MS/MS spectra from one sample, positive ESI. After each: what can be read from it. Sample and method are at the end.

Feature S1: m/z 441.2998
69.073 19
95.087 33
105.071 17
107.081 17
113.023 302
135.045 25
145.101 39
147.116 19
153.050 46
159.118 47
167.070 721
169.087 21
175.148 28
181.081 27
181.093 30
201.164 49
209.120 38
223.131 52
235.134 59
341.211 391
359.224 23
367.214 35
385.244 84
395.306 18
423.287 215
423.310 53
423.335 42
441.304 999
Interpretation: Fragment formulas: 341.211 C22H29O3+, 167.070 C9H11O3+. Tentatively C=C1CCC2C3(C)CC(C=C(C)C)OC3CCC2(C)C1Cc1c(OC)oc(C)c(C)c1=O or a related isomer (C28H40O4, [M+H]+). Retention time: 8.0 min.
Structure candidates, most likely first: C=C1CCC2C3(C)CC(C=C(C)C)OC3CCC2(C)C1Cc1c(OC)oc(C)c(C)c1=O as [M+H]+ (0.34); C=C1CCC2C(C)(CC(O)C=C(C)C)C(O)CCC2(C)C1Cc1c(OC)oc(C)c(C)c1=O as [M+H-H2O]+ (0.12); C=C1CCC2C3(C)CC(C=C(C)C)OC3CCC2(C)C1Cc1c(OC)c(C)c(C)oc1=O as [M+H]+ (0.06); C=C(C)CC1CC2C(CCC3(C)C(Cc4c(OC)oc(C)c(C)c4=O)C(=C)CCC23C)O1 as [M+H]+ (0.04); other (0.44)

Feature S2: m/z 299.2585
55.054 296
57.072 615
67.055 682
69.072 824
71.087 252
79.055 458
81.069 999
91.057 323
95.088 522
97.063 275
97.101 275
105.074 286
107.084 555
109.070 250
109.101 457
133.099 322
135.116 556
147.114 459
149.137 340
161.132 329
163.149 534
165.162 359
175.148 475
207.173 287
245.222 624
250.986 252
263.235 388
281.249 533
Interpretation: The ion is C18H35O3+. This scan alone may not settle the call. Retention time: 8.0 min.

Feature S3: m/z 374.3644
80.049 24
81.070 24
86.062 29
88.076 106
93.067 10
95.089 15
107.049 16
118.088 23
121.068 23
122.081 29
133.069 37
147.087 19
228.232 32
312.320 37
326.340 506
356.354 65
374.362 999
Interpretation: Main product ions: 326.340 C21H44NO+, 88.076 C4H10NO+. Tentatively N,N-bis(2-hydroxyethyl)octadecan-1-amine oxide, CCCCCCCCCCCCCCCCCC[N+]([O-])(CCO)CCO or a related isomer (C22H47NO3, [M+H]+). Class: Organonitrogen compounds. Retention time: 8.0 min.
Structure candidates for C22H47NO3 [M+H]+, most likely first: N,N-bis(2-hydroxyethyl)octadecan-1-amine oxide, CCCCCCCCCCCCCCCCCC[N+]([O-])(CCO)CCO (0.62); other (0.38)

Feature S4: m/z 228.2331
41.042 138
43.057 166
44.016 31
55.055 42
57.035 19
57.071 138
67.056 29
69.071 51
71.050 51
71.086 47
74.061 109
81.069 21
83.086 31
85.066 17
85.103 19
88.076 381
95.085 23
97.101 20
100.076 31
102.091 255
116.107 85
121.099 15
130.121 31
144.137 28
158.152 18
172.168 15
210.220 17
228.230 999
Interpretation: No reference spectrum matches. Formula: undetermined. Fragments with one fitting formula: 88.076 C4H10NO+, 74.061 C3H8NO+, 57.071 C4H9+. Retention time: 8.0 min.

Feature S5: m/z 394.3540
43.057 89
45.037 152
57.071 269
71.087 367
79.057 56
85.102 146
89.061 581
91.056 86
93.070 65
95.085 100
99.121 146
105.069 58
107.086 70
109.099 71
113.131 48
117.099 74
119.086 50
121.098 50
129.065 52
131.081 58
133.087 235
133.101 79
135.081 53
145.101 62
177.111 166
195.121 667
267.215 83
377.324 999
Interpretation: Ion formula probably C21H48NO5+. This scan alone may not settle the call. Retention time: 8.0 min.

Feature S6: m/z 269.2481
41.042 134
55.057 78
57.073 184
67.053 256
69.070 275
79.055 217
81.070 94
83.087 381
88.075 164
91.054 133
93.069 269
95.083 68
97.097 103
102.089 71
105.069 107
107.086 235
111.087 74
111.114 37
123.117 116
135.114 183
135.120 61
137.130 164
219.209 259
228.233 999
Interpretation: Ion formula probably C17H33O2+. Another ion of the same compound would help confirm this. Some main peaks are unassigned, so the spectrum may be mixed. Retention time: 8.0 min.

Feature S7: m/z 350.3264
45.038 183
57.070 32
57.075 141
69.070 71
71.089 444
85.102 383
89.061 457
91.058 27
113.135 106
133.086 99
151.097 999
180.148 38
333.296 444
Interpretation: Peaks explained: 151.097 C6H15O4+, 85.102 C6H13+, 69.070 C5H9+. Tentatively 2-[2-(2-tridecoxyethoxy)ethoxy]ethanol, CCCCCCCCCCCCCOCCOCCOCCO or a related isomer (C19H40O4, [M+NH4]+). Class: Organooxygen compounds. Retention time: 8.0 min.
Structure candidates for C19H40O4 [M+NH4]+, most likely first: 2-[2-(2-tridecoxyethoxy)ethoxy]ethanol, CCCCCCCCCCCCCOCCOCCOCCO (0.56); 2-[2-[2-(11-methyldodecoxy)ethoxy]ethoxy]ethanol, CC(C)CCCCCCCCCCOCCOCCOCCO (0.07); other (0.37)

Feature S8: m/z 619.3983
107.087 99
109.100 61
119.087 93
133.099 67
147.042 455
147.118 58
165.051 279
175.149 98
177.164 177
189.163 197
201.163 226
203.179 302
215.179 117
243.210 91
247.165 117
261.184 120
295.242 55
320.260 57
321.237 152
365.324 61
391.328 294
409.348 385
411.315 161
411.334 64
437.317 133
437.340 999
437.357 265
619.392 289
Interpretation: Main product ions: 437.340 C30H45O2+, 409.348 C29H45O+, 203.179 C15H23+, 201.163 C15H21+. Tentatively 3-O-cis-Coumaroylmaslinic acid, CC1(C)CCC2(C(=O)O)CCC3(C)C(=CCC4C5(C)CC(O)C(OC(=O)C=Cc6ccc(O)cc6)C(C)(C)C5CCC43C)C2C1 or a related isomer (C39H54O6, [M+H]+). Retention time: 8.0 min.
Structure candidates for C39H54O6 [M+H]+, most likely first: 3-O-cis-Coumaroylmaslinic acid, CC1(C)CCC2(C(=O)O)CCC3(C)C(=CCC4C5(C)CC(O)C(OC(=O)C=Cc6ccc(O)cc6)C(C)(C)C5CCC43C)C2C1 (0.16); CC1CCC2(C(=O)O)CCC3(C)C(=CCC4C5(C)CC(O)C(OC(=O)C=Cc6ccc(O)cc6)C(C)(C)C5CCC43C)C2C1C (0.09); other (0.75)

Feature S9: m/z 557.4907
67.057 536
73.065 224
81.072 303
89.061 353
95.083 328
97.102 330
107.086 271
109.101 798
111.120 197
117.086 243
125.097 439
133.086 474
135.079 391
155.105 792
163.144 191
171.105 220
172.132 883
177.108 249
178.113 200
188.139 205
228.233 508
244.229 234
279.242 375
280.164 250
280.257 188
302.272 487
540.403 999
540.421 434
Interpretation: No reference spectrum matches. Formula: undetermined. Fragments with one fitting formula: 125.097 C8H13O+, 109.101 C8H13+, 89.061 C4H9O2+. Retention time: 8.0 min.

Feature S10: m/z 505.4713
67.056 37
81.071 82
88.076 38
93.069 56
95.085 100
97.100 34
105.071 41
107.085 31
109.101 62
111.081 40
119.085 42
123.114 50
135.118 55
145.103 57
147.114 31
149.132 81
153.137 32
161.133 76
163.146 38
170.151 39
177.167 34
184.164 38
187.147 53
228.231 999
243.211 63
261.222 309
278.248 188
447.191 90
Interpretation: Assigned ions: 278.248 C18H32NO+, 261.222 C18H29O+, 95.085 C7H11+. Ion formula probably C32H61N2O2+. Retention time: 8.0 min.

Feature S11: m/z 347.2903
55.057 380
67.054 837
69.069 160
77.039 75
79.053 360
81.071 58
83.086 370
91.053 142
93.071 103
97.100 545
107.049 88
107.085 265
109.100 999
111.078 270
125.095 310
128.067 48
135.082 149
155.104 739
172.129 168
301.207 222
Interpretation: Fragment formulas: 109.100 C8H13+, 97.100 C7H13+, 67.054 C5H7+. Ion formula probably C18H39N2O4+. Retention time: 8.0 min.

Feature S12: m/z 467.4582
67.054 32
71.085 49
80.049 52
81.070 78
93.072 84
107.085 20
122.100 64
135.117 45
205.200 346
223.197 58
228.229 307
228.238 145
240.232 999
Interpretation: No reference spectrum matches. Formula: undetermined. Fragments with one fitting formula: 81.070 C6H9+, 80.049 C5H6N+. Retention time: 8.0 min.

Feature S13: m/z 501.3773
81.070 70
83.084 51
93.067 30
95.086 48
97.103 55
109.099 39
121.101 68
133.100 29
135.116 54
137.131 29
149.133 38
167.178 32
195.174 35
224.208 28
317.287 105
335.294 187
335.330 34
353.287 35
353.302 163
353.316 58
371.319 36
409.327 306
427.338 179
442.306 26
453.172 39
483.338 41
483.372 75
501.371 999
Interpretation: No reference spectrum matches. Formula: undetermined. Fragments with one fitting formula: 121.101 C9H13+, 95.086 C7H11+, 81.070 C6H9+. Retention time: 8.0 min.

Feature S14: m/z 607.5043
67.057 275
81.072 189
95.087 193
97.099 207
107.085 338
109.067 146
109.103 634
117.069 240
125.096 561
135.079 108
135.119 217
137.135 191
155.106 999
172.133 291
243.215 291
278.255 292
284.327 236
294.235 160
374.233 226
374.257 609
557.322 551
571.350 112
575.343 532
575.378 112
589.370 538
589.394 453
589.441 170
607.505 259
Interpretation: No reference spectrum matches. Formula: undetermined. Fragments with one fitting formula: 117.069 C9H9+, 107.085 C8H11+. Retention time: 8.0 min.

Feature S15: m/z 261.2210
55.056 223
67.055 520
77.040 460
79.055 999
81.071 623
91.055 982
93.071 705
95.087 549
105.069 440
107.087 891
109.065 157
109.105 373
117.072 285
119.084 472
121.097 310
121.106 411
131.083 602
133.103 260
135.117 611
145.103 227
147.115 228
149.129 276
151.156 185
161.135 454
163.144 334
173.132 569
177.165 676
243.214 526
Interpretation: The ion is C18H29O+. This scan alone may not settle the call. Retention time: 8.0 min.

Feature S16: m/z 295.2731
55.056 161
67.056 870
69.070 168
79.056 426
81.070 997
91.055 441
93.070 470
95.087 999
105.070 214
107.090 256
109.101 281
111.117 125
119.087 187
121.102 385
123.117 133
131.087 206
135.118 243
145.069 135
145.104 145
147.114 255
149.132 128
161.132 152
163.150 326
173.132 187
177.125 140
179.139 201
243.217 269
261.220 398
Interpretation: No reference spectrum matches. Formula: undetermined. Fragments with one fitting formula: 93.070 C7H9+, 91.055 C7H7+, 81.070 C6H9+. Retention time: 8.0 min.

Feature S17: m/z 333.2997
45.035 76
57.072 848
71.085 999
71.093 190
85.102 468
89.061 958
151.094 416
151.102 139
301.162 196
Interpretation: The ion is C19H41O4+. This scan alone may not settle the call. Retention time: 8.0 min.

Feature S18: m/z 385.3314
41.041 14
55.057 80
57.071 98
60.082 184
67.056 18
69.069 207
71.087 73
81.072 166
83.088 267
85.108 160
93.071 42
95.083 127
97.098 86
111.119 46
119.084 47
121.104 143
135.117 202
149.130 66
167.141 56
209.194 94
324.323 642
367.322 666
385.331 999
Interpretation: Assigned ions: 367.322 C23H43O3+, 135.117 C10H15+, 69.069 C5H9+. Likely formula C23H44O4 ([M+H]+, ion C23H45O4+). Retention time: 8.1 min.

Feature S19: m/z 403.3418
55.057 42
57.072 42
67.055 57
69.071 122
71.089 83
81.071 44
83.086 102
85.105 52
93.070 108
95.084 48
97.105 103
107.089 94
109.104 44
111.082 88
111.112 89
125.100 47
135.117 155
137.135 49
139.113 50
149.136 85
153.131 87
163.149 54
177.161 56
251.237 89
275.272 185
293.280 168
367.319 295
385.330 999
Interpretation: Ion formula probably C23H47O5+. This scan alone may not settle the call. Retention time: 8.1 min.

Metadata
Source given for the study: unidentified soil organisms
Mass spectrometer: TripleTOF 5600
Method: positive mode, TripleTOF 5600
Material: soil
Study: Nitrogen deposition soil samples
